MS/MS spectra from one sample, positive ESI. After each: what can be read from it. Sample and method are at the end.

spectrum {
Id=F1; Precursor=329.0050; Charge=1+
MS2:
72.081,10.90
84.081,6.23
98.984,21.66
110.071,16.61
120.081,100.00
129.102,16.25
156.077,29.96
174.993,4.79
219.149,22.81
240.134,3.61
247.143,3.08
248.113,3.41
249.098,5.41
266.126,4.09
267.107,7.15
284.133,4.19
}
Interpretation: Not annotated. Retention time: 2.8 min.

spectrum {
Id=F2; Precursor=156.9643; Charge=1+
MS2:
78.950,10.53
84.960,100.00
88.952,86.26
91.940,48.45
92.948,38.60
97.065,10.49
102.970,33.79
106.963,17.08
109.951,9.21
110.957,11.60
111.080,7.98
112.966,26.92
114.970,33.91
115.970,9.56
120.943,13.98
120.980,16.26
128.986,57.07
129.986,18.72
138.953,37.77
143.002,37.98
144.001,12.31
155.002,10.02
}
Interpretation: Reads as inorganic or metal-containing ion. Estimated probability 0.80. Retention time: 2.3 min.

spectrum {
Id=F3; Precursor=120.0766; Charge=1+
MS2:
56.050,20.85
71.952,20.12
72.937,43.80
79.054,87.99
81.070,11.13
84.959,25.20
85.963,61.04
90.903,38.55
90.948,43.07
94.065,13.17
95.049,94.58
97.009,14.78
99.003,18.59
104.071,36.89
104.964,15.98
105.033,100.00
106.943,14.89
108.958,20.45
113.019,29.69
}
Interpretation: Not annotated. Retention time: 3.3 min.

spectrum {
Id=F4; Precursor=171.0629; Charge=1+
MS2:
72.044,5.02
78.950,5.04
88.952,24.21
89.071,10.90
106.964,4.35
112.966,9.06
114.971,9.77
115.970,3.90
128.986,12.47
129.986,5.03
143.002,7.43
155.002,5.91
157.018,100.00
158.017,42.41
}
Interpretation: Ion formula probably C6H12NaO4+. The call may need more than this one scan. Much of the strong signal is not assigned to this ion. Retention time: 6.0 min.

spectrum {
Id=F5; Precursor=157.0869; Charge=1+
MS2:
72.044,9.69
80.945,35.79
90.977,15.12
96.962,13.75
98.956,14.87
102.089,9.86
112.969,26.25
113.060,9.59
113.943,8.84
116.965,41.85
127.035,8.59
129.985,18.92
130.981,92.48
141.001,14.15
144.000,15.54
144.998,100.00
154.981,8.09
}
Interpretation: No confident match or formula. Retention time: 5.0 min.

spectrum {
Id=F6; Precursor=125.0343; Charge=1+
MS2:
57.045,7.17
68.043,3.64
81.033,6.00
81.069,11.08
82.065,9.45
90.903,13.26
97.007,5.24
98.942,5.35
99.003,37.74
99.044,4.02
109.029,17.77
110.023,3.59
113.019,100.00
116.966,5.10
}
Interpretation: No confident match or formula. Retention time: 1.4 min.

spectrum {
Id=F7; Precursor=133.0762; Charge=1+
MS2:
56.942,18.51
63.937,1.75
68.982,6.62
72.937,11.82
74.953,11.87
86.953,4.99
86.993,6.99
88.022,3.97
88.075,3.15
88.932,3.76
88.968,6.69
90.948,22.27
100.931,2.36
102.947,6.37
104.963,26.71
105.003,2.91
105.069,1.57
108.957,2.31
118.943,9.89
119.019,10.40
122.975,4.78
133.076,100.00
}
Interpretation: Ion formula probably C8H9N2+. The call may need more than this one scan. Much of the strong signal is not assigned to this ion. Retention time: 5.2 min.

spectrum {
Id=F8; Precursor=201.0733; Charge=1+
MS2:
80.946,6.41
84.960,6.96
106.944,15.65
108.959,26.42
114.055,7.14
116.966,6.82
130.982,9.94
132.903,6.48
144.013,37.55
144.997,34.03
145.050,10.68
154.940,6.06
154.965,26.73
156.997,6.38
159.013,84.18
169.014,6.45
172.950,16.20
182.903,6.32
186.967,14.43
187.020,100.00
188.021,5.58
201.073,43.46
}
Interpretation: No annotation. Retention time: 4.3 min.

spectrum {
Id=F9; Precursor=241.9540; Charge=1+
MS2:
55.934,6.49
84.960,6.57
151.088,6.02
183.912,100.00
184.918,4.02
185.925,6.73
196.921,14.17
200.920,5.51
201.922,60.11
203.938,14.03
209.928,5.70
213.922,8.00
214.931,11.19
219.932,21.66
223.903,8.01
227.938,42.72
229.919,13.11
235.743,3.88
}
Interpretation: Reads as inorganic or metal-containing ion. Estimated probability 0.80. Retention time: 1.7 min.

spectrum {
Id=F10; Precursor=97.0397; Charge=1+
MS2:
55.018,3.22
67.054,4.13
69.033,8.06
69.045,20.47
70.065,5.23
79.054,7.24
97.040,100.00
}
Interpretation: Ion C4H5N2O+, likely [M+H]+ of C4H4N2O; structure open. Retention time: 3.9 min.

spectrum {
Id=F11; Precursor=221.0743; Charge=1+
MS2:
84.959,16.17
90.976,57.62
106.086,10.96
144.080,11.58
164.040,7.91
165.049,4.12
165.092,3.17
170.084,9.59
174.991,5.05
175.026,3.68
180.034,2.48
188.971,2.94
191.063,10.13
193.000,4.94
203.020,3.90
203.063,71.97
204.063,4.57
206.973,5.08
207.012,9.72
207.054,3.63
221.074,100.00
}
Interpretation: Ion formula C11H13N2OS+; adduct and structure open. This scan alone may not settle the call. Retention time: 7.2 min.

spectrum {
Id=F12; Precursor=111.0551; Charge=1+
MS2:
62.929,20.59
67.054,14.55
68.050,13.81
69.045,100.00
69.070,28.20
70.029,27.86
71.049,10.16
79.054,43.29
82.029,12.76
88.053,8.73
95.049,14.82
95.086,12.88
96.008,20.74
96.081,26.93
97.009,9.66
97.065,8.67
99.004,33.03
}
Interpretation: Precursor loses C2H2O to 69.045, HNCO to 68.050. Retention time: 6.2 min.

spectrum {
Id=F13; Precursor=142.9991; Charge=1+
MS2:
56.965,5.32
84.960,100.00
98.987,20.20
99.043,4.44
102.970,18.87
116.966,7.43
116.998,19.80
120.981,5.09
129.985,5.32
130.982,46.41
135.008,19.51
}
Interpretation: Reads as inorganic or metal-containing ion. Estimated probability 0.80. Retention time: 1.9 min.

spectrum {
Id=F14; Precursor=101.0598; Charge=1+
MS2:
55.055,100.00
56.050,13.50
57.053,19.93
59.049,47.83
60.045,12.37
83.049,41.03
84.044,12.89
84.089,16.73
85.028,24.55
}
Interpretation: [M+H]+ of C5H8O2; a weak lead is 5-valerolactone, O=C1CCCCO1 or something close to it. Estimated probability 0.53. Retention time: 3.4 min.
Fragment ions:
55.055 = C4H7+ (loss of CH2O2)
59.049 = C3H7O+ (loss of C2H2O)
83.049 = C5H7O+ (loss of H2O)
85.028 = C4H5O2+ (loss of CH4)
Structure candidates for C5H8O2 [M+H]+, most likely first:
29% 5-valerolactone, O=C1CCCCO1
6% Gamma-Valerolactone, CC1CCC(=O)O1
4% 4-pentenoic acid, C=CCCC(=O)O
61% other

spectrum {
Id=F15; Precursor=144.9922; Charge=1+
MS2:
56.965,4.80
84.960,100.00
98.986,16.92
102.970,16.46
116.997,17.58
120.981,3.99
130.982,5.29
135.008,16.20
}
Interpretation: Reads as inorganic or metal-containing ion. Estimated probability 0.80. Retention time: 5.0 min.

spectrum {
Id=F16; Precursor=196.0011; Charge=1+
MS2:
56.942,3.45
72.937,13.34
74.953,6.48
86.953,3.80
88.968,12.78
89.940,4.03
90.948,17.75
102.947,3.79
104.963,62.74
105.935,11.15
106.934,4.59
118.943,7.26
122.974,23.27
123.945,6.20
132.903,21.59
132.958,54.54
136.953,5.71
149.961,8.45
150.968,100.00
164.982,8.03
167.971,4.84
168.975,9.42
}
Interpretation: Reads as inorganic or metal-containing ion. Estimated probability 0.80. Retention time: 6.9 min.

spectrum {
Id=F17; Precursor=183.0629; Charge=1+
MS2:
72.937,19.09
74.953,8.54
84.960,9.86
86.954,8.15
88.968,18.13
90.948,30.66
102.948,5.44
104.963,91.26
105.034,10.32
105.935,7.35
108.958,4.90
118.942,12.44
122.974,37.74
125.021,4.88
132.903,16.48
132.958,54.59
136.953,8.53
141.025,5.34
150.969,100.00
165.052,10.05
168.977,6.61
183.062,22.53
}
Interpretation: Reads as inorganic or metal-containing ion. Estimated probability 0.80. Retention time: 3.6 min.

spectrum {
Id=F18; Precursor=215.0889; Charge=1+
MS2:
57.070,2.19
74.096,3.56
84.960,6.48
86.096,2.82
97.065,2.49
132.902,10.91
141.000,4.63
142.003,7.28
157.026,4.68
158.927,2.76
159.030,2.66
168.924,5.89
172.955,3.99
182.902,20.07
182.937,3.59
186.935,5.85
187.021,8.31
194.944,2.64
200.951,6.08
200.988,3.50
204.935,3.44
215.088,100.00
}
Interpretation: Not annotated. Retention time: 5.3 min.

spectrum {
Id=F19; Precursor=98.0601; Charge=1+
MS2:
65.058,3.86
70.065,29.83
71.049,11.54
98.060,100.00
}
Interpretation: Ion C5H8NO+, likely [M+H]+ of C5H7NO; structure open. Estimated probability 0.85. Retention time: 3.6 min.
Fragment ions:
70.065 = C4H8N+ (loss of CO)
71.049 = C4H7O+ (loss of HCN)
98.060 = C5H8NO+ (precursor)
Structure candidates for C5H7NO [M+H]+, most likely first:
10% 4,5-dimethyloxazole, Cc1ncoc1C
4% 3-prop-2-enylaziridin-2-one, C=CCC1NC1=O
86% other

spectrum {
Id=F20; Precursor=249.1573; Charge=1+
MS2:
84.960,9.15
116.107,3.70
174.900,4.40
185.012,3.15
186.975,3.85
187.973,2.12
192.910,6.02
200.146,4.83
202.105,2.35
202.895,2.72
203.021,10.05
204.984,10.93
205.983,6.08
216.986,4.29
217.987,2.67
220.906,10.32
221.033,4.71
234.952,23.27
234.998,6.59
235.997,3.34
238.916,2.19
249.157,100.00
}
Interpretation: Ion formula C12H22N2NaO2+; adduct and structure open. Another ion of the same compound would help confirm this. Retention time: 4.9 min.

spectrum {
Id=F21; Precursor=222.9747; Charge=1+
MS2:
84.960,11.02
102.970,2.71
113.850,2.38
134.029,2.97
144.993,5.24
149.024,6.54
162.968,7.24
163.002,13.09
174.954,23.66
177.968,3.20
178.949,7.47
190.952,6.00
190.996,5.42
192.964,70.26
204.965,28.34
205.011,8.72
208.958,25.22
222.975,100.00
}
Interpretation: Reads as inorganic or metal-containing ion. Estimated probability 0.80. Retention time: 3.2 min.

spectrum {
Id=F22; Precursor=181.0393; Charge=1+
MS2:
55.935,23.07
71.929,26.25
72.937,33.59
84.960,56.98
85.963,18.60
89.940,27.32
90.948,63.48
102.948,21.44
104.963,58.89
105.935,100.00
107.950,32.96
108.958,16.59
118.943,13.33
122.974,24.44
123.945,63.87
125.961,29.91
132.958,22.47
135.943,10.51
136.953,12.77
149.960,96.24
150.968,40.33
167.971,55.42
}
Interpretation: Reads as inorganic or metal-containing ion. Estimated probability 0.80. Retention time: 4.6 min.

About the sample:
Source: Mus musculus
Mass spectrometer: Q Exactive HF
Study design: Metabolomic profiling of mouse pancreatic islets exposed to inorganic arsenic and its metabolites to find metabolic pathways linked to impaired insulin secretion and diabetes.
Material: pancreatic islets
Dataset: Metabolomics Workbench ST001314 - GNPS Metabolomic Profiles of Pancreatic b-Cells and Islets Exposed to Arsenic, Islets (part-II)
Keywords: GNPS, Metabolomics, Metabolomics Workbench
